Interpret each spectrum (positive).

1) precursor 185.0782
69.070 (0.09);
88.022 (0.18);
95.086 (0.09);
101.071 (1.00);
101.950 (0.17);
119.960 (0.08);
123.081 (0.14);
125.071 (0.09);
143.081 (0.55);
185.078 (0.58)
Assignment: Small ions: 69.070 C5H9+. No confident formula. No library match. It comes off at 12.5 min.

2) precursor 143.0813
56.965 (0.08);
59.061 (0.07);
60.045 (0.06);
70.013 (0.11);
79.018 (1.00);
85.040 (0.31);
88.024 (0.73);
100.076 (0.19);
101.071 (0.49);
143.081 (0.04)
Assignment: Small ions: 101.071 C4H9N2O+, 100.076 C5H10NO+, 85.040 C3H5N2O+, 60.045 C2H6NO+, 59.061 C2H7N2+. No confident formula. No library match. It comes off at 12.5 min.

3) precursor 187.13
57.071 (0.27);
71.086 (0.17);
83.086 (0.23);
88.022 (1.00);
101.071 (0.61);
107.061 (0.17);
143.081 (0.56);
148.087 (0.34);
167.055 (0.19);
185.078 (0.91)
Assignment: No confident formula. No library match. It comes off at 12.5 min.

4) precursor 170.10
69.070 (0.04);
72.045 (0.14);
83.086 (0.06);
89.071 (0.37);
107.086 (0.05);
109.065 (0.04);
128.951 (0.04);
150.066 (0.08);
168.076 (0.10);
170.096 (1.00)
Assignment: Small ions: 107.086 C8H11+, 89.071 C3H9N2O+, 83.086 C6H11+, 69.070 C5H9+. No confident formula. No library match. It comes off at 12.6 min.

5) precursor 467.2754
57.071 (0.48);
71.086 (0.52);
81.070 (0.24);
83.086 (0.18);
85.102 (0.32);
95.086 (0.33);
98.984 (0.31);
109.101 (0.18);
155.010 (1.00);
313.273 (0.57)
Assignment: Small ions: 109.101 C8H13+, 95.086 C7H11+, 85.102 C6H13+, 83.086 C6H11+, 81.070 C6H9+, 71.086 C5H11+, 57.071 C4H9+. No confident formula. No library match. It comes off at 12.6 min.

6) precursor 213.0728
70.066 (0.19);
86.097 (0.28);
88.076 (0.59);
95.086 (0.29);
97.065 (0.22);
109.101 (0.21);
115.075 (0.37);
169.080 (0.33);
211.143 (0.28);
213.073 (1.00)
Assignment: Small ions: 115.075 C6H11O2+, 97.065 C6H9O+. No confident formula. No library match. It comes off at 12.6 min.

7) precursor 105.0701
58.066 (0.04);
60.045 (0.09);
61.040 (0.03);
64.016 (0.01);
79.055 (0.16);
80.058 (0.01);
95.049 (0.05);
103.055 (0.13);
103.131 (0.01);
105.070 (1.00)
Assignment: Small ions: 103.055 C8H7+, 79.055 C6H7+. No confident formula. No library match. It comes off at 12.6 min.

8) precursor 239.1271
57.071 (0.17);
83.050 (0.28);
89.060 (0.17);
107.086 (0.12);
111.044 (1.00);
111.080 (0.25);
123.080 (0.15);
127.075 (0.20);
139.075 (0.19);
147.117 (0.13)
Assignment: Small ions: 127.075 C7H11O2+, 123.080 C8H11O+, 111.080 C7H11O+, 111.044 C6H7O2+, 107.086 C8H11+, 89.060 C4H9O2+, 83.050 C5H7O+. No confident formula. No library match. It comes off at 12.6 min.

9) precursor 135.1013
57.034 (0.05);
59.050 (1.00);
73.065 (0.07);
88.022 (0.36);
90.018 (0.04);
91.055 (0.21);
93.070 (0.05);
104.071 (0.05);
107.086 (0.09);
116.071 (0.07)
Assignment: Small ions: 73.065 C4H9O+, 59.050 C3H7O+. No confident formula. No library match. It comes off at 12.7 min.

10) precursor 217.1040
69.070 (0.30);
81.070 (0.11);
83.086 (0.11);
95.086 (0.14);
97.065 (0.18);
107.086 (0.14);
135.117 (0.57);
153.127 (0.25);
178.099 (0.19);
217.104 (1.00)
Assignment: Small ions: 107.086 C8H11+, 81.070 C6H9+. No confident formula. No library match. It comes off at 12.7 min.

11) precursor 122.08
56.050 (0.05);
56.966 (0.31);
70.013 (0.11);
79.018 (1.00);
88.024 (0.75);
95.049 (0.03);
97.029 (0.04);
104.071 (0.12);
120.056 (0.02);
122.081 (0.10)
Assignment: Small ions: 104.071 C4H10NO2+. No confident formula. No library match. It comes off at 12.7 min.

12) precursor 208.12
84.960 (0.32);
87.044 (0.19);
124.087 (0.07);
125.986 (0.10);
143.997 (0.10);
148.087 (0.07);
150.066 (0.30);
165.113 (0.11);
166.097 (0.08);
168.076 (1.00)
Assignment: Small ions: 124.087 C6H10N3+, 87.044 C4H7O2+. No confident formula. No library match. It comes off at 12.7 min.

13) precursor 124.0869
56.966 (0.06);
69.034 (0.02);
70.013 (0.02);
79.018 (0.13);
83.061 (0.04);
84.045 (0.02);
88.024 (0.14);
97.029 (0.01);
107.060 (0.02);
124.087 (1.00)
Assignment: Small ions: 107.060 C6H7N2+, 83.061 C4H7N2+, 69.034 C4H5O+. No confident formula. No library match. It comes off at 12.7 min.

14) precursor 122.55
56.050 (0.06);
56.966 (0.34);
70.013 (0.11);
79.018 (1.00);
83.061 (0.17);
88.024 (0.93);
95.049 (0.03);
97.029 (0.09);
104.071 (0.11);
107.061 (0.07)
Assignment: No confident formula. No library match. It comes off at 12.7 min.

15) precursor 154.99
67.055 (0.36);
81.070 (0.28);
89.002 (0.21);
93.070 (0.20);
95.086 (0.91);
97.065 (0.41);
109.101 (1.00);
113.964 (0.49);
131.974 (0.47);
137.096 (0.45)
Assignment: No confident formula. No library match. It comes off at 12.7 min.

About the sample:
Organism or sample type: Nostoc punctiforme
Instrument: Q Exactive
Preparation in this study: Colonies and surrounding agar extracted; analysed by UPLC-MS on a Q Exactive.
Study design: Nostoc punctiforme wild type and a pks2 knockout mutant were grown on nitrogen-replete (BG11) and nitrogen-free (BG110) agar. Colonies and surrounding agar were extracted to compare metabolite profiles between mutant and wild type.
Strain: ATCC 29133 (PCC 73102)
Genotype: pks2 knockout
Medium: BG110 agar (no nitrogen)
Extract: colony and surrounding agar
Data set: Nostoc punctiforme ATCC 29133
